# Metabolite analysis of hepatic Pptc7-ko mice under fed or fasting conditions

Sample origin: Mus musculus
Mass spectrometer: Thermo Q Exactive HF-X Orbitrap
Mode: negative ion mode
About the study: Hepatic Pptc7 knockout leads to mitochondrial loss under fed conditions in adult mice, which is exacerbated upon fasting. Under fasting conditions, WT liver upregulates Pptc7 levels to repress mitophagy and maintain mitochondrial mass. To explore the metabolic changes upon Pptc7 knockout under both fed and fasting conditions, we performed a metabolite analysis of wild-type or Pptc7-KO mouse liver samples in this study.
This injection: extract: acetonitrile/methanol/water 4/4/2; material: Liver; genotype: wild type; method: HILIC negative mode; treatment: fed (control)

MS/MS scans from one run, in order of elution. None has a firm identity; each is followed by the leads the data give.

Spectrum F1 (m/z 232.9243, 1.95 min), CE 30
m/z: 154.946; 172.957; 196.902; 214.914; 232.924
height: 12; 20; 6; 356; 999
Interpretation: Likely inorganic or metal-containing ion.

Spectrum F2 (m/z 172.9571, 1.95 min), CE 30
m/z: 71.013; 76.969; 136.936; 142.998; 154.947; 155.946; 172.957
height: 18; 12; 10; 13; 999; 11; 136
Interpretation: Likely inorganic or metal-containing ion.

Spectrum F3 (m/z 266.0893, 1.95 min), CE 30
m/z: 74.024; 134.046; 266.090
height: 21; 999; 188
ion: -; C5H4N5- deprotonated adenine; C10H12N5O4- precursor
Interpretation: Likely Adenosine, Nc1ncnc2c1ncn2C1OC(CO)C(O)C1O (C10H13N5O4, [M-H]-).
Chance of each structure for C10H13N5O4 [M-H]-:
- Adenosine, Nc1ncnc2c1ncn2C1OC(CO)C(O)C1O (79%)
- none of these (21%)

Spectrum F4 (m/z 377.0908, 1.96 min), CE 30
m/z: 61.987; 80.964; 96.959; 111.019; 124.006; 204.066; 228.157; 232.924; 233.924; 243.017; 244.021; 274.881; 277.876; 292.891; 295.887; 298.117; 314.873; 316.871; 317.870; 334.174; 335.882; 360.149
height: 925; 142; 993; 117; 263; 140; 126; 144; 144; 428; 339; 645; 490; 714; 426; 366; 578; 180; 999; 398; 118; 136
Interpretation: No annotation.

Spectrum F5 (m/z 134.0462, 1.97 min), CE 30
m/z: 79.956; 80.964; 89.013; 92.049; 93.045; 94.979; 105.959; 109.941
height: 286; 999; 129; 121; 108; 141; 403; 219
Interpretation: Likely inorganic or metal-containing ion.

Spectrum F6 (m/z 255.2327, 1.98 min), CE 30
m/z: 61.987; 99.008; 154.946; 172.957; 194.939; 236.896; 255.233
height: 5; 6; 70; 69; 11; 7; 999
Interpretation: Likely formula C16H32O2 ([M-H]-, ion C16H31O2-).

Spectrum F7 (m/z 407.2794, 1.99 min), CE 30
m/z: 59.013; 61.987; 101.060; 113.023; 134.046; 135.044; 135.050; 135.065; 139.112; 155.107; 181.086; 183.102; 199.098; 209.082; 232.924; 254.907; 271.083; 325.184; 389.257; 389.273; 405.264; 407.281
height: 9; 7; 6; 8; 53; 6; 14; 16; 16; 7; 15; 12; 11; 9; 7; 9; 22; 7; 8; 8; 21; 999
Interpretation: No confident match or formula.

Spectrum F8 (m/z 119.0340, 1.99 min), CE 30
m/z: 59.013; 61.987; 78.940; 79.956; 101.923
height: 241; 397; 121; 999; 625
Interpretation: Mass differences fit C2H4O2 to 59.013.

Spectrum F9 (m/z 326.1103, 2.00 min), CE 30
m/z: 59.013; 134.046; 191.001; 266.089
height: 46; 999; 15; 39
ion: C2H3O2-; C5H4N5- deprotonated adenine; -; -
Interpretation: Likely Adenosine, Nc1ncnc2c1ncn2C1OC(CO)C(O)C1O (C10H13N5O4, [M+CH3COO]-). Class: Purine nucleosides.
Chance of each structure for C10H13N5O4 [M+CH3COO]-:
- Adenosine, Nc1ncnc2c1ncn2C1OC(CO)C(O)C1O (72%)
- none of these (28%)

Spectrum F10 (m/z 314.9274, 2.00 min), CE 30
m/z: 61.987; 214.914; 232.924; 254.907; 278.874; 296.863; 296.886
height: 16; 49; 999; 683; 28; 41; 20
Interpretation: Likely inorganic or metal-containing ion.

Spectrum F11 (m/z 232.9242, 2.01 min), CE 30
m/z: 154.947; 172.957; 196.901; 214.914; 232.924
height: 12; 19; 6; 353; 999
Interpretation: Likely inorganic or metal-containing ion.

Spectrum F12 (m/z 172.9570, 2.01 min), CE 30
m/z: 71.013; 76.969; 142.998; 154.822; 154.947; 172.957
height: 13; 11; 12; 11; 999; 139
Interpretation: Likely inorganic or metal-containing ion.

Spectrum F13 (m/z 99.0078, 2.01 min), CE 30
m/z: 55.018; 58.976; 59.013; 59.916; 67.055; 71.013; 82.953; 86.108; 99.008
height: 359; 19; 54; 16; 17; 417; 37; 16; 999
ion: C3H3O- (loss of CO2); -; -; -; -; C3H3O2- (loss of CO); -; -; C4H3O3- precursor
Interpretation: Likely formula C4H4O3 ([M-H]-, ion C4H3O3-).
Chance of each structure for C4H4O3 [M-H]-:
- Succinic anhydride, O=C1CCC(=O)O1 (28%)
- none of these (72%)

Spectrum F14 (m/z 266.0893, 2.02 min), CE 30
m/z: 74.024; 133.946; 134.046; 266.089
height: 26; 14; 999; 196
ion: -; -; C5H4N5- deprotonated adenine; C10H12N5O4- precursor
Interpretation: Likely Adenosine, Nc1ncnc2c1ncn2C1OC(CO)C(O)C1O (C10H13N5O4, [M-H]-).
Chance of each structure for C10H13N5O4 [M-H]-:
- Adenosine, Nc1ncnc2c1ncn2C1OC(CO)C(O)C1O (79%)
- none of these (21%)

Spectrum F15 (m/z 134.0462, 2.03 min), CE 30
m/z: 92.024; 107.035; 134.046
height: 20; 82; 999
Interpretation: Likely inorganic or metal-containing ion. A better scan would help confirm this.

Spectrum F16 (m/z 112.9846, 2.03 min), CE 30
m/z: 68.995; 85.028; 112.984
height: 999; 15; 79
ion: CF3- (loss of CO2); -; C2F3O2- precursor
Interpretation: Tentatively Trifluoroacetic acid, O=C(O)C(F)(F)F (C2HF3O2, [M-H]-). Class: Carboxylic acids and derivatives.
Chance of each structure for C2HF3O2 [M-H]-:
- Trifluoroacetic acid, O=C(O)C(F)(F)F (65%)
- none of these (35%)

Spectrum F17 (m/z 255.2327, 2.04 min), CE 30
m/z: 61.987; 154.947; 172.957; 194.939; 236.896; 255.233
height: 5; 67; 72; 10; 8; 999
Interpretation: Likely formula C16H32O2 ([M-H]-, ion C16H31O2-).

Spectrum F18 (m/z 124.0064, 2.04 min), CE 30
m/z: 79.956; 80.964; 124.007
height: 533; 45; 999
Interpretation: Likely inorganic or metal-containing ion. A better scan would help confirm this.

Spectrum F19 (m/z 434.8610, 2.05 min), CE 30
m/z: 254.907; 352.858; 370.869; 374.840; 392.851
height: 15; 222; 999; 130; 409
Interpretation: Likely inorganic or metal-containing ion.

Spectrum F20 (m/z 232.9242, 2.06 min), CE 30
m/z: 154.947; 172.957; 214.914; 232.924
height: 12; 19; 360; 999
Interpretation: Likely inorganic or metal-containing ion.

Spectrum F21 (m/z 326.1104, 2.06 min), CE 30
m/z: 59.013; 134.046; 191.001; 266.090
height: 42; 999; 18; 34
ion: C2H3O2-; C5H4N5- deprotonated adenine; -; -
Interpretation: Likely Adenosine, Nc1ncnc2c1ncn2C1OC(CO)C(O)C1O (C10H13N5O4, [M+CH3COO]-). Class: Purine nucleosides.
Chance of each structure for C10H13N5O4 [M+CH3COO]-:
- Adenosine, Nc1ncnc2c1ncn2C1OC(CO)C(O)C1O (72%)
- none of these (28%)

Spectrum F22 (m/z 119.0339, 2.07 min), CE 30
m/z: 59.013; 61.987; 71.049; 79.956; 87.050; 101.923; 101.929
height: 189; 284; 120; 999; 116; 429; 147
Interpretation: Mass differences fit C2H4O2 to 59.013.
